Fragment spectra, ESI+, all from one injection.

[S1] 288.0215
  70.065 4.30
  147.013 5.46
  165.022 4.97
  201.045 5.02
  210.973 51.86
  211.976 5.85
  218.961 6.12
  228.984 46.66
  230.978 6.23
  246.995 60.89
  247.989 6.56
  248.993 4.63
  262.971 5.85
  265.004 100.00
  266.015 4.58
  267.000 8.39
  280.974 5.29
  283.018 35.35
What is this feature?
Likely metal adduct ion. (p = 0.62). RT 1.3 min.

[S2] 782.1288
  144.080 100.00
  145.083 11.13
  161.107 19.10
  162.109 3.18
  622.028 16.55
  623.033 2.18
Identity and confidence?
Fragments with one fitting formula: 161.107 C10H13N2+, 144.080 C10H10N+. RT 1.8 min.

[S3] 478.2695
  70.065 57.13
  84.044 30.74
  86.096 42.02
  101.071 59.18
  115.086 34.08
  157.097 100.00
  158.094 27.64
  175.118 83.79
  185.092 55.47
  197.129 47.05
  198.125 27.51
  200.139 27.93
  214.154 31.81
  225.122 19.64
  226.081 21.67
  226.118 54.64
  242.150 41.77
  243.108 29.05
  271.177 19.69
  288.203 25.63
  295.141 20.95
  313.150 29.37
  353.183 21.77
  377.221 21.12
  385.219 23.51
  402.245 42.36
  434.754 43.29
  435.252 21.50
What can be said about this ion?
Fragments with one fitting formula: 115.086 C5H11N2O+, 101.071 C4H9N2O+, 86.096 C5H12N+, 84.044 C4H6NO+, 70.065 C4H8N+. Often a marker: 86.096 (leucine or isoleucine immonium), 84.044 (glutamate or glutamine fragment), 70.065 (proline immonium); isomers are possible. RT 3.0 min.

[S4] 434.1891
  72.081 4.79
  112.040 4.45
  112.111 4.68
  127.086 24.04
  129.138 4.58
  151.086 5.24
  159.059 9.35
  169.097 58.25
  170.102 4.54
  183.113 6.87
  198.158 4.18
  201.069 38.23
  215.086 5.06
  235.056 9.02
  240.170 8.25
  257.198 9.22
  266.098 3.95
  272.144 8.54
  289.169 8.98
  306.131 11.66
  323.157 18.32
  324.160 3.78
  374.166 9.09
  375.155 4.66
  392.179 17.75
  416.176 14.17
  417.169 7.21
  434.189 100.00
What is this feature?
C17H32N5O4S2+; most likely C17H31N5O4S2 as [M+H]+. No structure assigned. Likely class: Carboxylic acids and derivatives. (p = 0.86). RT 0.6 min.
Assigned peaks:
  72.081 C4H10N+
  112.040 C5H6NO2+
  112.111 C7H14N+
  127.086 C6H11N2O+
  129.138 C7H17N2+
  151.086 C8H11N2O+
  169.097 C8H13N2O2+
  183.113 C9H15N2O2+
  240.170 C12H22N3O2+
  266.098 C9H20N3O2S2+
  289.169 C12H25N4O2S+
  306.131 C12H24N3O2S2+
  323.157 C12H27N4O2S2+
  374.166 C15H28N5O2S2+ loss of C2H4O2
  416.176 C17H30N5O3S2+ loss of H2O
  434.189 precursor

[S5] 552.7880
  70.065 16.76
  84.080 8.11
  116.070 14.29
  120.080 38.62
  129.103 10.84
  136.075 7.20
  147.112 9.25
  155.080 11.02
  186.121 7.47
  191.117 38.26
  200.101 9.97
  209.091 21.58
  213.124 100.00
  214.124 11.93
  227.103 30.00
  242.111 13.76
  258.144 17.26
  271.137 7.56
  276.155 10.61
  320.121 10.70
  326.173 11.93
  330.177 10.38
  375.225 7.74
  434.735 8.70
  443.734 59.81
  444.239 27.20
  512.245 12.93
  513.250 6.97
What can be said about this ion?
Fragments with one fitting formula: 147.112 C6H15N2O2+, 129.103 C6H13N2O+, 120.080 C8H10N+, 116.070 C5H10NO2+, 84.080 C5H10N+, 70.065 C4H8N+. Often a marker: 120.080 (phenylalanine immonium), 70.065 (proline immonium); isomers are possible. RT 3.0 min.

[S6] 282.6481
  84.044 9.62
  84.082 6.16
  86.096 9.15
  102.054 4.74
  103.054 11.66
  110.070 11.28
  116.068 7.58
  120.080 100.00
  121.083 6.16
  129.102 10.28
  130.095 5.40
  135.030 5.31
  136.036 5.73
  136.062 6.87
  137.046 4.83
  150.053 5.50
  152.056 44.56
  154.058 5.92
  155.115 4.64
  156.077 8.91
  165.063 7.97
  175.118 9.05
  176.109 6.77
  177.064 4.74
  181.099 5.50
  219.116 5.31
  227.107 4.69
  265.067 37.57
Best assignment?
No confident match or formula. RT 0.5 min.

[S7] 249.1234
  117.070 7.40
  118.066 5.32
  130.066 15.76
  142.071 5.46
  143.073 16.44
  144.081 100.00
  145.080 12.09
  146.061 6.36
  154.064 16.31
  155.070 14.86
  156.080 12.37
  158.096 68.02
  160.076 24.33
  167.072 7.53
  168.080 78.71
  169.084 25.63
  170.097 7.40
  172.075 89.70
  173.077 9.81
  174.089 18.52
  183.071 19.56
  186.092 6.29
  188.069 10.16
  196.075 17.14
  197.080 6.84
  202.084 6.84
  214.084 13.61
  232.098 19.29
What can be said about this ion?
C13H17N2O3+; most likely C13H16N2O3 as [M+H]+. No structure assigned. (p = 0.82). RT 2.1 min.
Possible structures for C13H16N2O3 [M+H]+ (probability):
  2-amino-3-[2-(2-hydroxyethyl)-1H-indol-3-yl]propanoic acid, NC(Cc1c(CCO)[nH]c2ccccc12)C(=O)O 0.26
  NC(CC12COCC1Nc1ccccc12)C(=O)O 0.06
  NC(CC12CCOC1Nc1ccccc12)C(=O)O 0.04
  NC(CC12OCCC1Nc1ccccc12)C(=O)O 0.04
  something else 0.60
Assigned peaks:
  117.070 C9H9+
  143.073 C10H9N+•
  144.081 C10H10N+
  154.064 C11H8N+ loss of C2H9NO3
  155.070 C8H11O3+ loss of C5H6N2
  156.080 C11H10N+ loss of C2H7NO3
  158.096 C11H12N+ loss of C2H5NO3
  160.076 C10H10NO+ loss of C3H7NO2
  168.080 C12H10N+ loss of CH7NO3
  172.075 C11H10NO+ loss of C2H7NO2
  186.092 C12H12NO+ loss of CH5NO2
  196.075 C13H10NO+ loss of 2 H2O + NH3

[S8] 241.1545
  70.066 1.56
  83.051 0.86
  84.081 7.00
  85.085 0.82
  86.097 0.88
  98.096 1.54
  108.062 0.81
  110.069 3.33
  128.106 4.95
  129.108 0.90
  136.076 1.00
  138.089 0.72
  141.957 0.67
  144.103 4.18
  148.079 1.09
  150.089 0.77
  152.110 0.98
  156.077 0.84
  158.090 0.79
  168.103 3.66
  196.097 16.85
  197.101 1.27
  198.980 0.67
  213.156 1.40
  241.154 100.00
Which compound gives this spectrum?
The ion is C12H21N2O3+. This scan alone may not settle the call. (p = 0.97). RT 0.5 min.
Assigned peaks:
  84.081 C5H10N+
  98.096 C6H12N+
  128.106 C7H14NO+
  136.076 C8H10NO+
  196.097 C10H14NO3+ loss of C2H7N
  241.154 precursor

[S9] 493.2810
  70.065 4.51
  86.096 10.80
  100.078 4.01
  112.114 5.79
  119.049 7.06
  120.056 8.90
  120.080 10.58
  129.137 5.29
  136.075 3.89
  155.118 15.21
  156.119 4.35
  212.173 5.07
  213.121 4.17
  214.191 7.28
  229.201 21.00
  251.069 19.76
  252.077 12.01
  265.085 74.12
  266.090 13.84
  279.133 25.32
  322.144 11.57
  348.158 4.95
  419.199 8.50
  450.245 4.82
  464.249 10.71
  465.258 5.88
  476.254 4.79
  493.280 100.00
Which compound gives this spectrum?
Tentatively O=C1CC2NCCCNCCCCN(CCCN1)C(=O)C1c3c(cccc32)OC1c1ccc(O)cc1 or a related isomer (C28H36N4O4, [M+H]+). (p = 0.51). RT 3.2 min.
Possible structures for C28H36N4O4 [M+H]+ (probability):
  O=C1C2c3cc(ccc3OC2c2ccc(O)cc2)C2CC(O)=NCCCN1CCCCNCCCN2 0.27
  O=C1CC2NCCCNCCCCN(CCCN1)C(=O)C=Cc1ccc(O)c(c1)Oc1ccc2cc1 0.15
  O=C1CC2NCCCNCCCCN(CCCN1)C(=O)C1c3c(cccc32)OC1c1ccc(O)cc1 0.14
  something else 0.44
Assigned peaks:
  70.065 C4H8N+
  86.096 C5H12N+
  119.049 C8H7O+
  120.080 C8H10N+
  136.075 C8H10NO+
  155.118 C8H15N2O+
  214.191 C11H24N3O+
  229.201 C11H25N4O+
  251.069 C16H11O3+
  252.077 C14H10N3O2+
  265.085 C17H13O3+
  279.133 C14H19N2O4+
  322.144 C20H20NO3+
  348.158 C22H22NO3+
  476.254 C28H34N3O4+ loss of NH3
  493.280 precursor

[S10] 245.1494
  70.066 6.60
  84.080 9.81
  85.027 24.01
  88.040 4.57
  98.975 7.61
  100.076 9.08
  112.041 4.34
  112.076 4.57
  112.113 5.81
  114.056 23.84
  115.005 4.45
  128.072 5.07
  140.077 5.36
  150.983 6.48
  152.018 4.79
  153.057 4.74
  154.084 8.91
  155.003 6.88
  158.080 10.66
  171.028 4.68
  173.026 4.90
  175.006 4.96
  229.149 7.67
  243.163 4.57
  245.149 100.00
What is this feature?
C11H21N2O4+; most likely C11H20N2O4 as [M+H]+. No structure assigned. RT 0.3 min.

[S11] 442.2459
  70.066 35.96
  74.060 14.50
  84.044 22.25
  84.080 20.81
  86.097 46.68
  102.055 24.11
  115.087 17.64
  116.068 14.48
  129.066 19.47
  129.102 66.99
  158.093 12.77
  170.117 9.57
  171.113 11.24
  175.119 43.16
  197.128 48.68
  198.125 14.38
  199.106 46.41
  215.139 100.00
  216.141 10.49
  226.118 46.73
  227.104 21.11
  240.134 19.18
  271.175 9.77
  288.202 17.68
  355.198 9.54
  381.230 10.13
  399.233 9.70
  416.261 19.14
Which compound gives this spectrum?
Fragments with one fitting formula: 129.102 C6H13N2O+, 129.066 C5H9N2O2+, 115.087 C5H11N2O+, 102.055 C4H8NO2+, 86.097 C5H12N+, 84.080 C5H10N+, 84.044 C4H6NO+, 74.060 C3H8NO+, 70.066 C4H8N+. Often a marker: 86.097 (leucine or isoleucine immonium), 84.080 (lysine or pipecolate immonium), 84.044 (glutamate or glutamine fragment); isomers are possible. RT 2.8 min.

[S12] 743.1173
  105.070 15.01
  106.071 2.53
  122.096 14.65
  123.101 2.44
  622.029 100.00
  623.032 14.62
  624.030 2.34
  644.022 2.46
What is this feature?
Fragments with one fitting formula: 122.096 C8H12N+, 105.070 C8H9+. RT 1.0 min.

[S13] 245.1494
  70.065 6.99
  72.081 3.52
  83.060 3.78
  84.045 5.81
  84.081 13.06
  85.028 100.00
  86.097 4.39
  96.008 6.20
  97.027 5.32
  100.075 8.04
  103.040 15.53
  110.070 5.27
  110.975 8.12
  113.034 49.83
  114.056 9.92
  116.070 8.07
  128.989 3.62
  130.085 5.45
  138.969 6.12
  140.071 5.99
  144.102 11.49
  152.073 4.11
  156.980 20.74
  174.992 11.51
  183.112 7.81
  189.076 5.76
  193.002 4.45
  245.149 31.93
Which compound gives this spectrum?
Best ion formula, uncertain: C11H21N2O4+. This scan alone may not settle the call. (p = 0.75). RT 0.4 min.
Assigned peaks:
  70.065 C4H8N+
  84.081 C5H10N+
  85.028 C4H5O2+
  86.097 C5H12N+
  96.008 C4H2NO2+
  97.027 C5H5O2+
  100.075 C5H10NO+
  103.040 C4H7O3+
  113.034 C4H5N2O2+
  116.070 C5H10NO2+
  130.085 C6H12NO2+
  144.102 C7H14NO2+
  183.112 C9H15N2O2+ loss of C2H6O2
  245.149 precursor

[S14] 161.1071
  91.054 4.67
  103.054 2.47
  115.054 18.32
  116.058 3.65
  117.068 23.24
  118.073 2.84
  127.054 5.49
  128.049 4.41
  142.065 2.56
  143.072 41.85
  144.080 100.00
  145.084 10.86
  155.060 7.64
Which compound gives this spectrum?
[M+H]+ of C10H12N2, probably Tryptamine, NCCc1c[nH]c2ccccc12. Likely class: Indoles and derivatives. (p = 0.83). RT 1.8 min.
Possible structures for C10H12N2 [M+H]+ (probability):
  Tryptamine, NCCc1c[nH]c2ccccc12 0.83
  something else 0.17
Assigned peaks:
  91.054 C7H7+ loss of C3H6N2
  115.054 C9H7+ loss of CH6N2
  143.072 C10H9N+•
  144.080 C10H10N+ loss of NH3

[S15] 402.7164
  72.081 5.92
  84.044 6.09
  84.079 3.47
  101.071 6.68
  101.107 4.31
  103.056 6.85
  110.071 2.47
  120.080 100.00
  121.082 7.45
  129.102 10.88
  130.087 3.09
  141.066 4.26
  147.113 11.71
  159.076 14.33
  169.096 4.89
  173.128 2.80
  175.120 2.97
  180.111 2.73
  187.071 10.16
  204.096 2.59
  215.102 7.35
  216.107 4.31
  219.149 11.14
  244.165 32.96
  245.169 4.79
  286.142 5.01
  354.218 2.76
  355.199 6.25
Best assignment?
Fragments with one fitting formula: 159.076 C6H11N2O3+, 147.113 C6H15N2O2+, 129.102 C6H13N2O+, 120.080 C8H10N+, 101.071 C4H9N2O+, 84.044 C4H6NO+, 72.081 C4H10N+. Often a marker: 120.080 (phenylalanine immonium); isomers are possible. RT 2.6 min.

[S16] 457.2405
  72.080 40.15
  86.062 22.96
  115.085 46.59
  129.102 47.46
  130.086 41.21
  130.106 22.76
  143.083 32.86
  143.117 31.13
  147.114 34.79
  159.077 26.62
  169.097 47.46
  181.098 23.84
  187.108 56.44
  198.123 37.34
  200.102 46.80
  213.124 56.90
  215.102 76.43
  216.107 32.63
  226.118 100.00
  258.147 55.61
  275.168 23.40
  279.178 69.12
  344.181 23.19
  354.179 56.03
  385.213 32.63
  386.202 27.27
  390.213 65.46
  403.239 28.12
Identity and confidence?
Best ion formula, uncertain: C19H33N6O7+. This spectrum alone may not be enough to confirm it. (p = 0.63). RT 0.6 min.
Assigned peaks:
  72.080 C4H10N+
  129.102 C6H13N2O+
  130.086 C6H12NO2+
  143.117 C7H15N2O+
  169.097 C8H13N2O2+
  181.098 C9H13N2O2+
  187.108 C8H15N2O3+
  198.123 C9H16N3O2+
  200.102 C8H14N3O3+
  213.124 C10H17N2O3+
  226.118 C10H16N3O3+
  344.181 C15H26N3O6+
  386.202 C16H28N5O6+ loss of C3H5NO
  403.239 C17H33N5O6+•

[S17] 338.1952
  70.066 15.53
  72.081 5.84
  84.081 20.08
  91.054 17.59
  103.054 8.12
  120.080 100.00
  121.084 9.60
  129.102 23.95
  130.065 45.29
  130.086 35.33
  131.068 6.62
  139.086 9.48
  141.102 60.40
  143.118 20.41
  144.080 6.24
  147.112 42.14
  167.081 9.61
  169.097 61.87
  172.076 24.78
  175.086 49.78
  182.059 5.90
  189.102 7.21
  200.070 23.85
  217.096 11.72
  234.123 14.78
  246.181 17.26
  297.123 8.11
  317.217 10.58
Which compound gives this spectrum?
Fragments with one fitting formula: 147.112 C6H15N2O2+, 144.080 C10H10N+, 143.118 C7H15N2O+, 130.086 C6H12NO2+, 130.065 C9H8N+, 120.080 C8H10N+, 103.054 C8H7+, 91.054 C7H7+, 84.081 C5H10N+, 72.081 C4H10N+, 70.066 C4H8N+. Often a marker: 130.065 (indole methylene), 120.080 (phenylalanine immonium), 91.054 (benzyl or tropylium); isomers are possible. RT 3.0 min.

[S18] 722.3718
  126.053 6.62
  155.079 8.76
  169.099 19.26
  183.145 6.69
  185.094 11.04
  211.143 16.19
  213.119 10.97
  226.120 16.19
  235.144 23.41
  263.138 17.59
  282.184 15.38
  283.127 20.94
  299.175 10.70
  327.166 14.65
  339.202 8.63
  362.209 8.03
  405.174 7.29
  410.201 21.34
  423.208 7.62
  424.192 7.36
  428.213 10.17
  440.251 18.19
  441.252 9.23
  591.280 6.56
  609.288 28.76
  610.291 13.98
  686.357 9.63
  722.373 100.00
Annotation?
Best ion formula, uncertain: C33H52N7O11+. (p = 0.55). RT 3.0 min.
Assigned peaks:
  126.053 C4H6N4O+•
  155.079 C5H9N5O+•
  185.094 C11H11N3+•
  211.143 C11H19N2O2+
  213.119 C5H17N4O5+
  235.144 C13H19N2O2+
  263.138 C14H19N2O3+
  282.184 C19H24NO+
  283.127 C13H19N2O5+
  299.175 C18H23N2O2+
  423.208 C16H31N4O9+
  722.373 precursor

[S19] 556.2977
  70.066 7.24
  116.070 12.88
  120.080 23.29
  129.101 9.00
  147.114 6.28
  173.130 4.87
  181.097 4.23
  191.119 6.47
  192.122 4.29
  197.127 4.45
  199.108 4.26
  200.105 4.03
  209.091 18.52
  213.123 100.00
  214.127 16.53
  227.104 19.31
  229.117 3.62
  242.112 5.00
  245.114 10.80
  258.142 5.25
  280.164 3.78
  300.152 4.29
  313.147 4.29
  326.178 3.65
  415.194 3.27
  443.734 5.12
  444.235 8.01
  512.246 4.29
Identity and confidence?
C25H42N5O9+; most likely C25H41N5O9 as [M+H]+. No structure assigned. This scan alone may not settle the call. (p = 0.92). RT 3.0 min.
Possible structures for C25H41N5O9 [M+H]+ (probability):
  CC(=O)NC(C(=O)NC(C(=O)NC(C(=O)N1CCCC1C(=O)N1CCCC1C(=O)O)C(C)C)C(C)O)C(C)O (in silico) 0.19
  something else 0.81
Assigned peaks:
  70.066 C4H8N+
  116.070 C5H10NO2+
  120.080 C8H10N+
  181.097 C9H13N2O2+
  192.122 C8H18NO4+
  199.108 C9H15N2O3+
  209.091 C10H13N2O3+
  213.123 C10H17N2O3+
  227.104 C13H13N3O+•
  245.114 C13H15N3O2+•

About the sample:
Organism or sample type: Acinonyx jubatus
Mass spectrometer: maXis
Sample metadata: treatment: Special Beef diet; health: unhealthy (liver necrosis syndrome or other condition); material: feces
Study: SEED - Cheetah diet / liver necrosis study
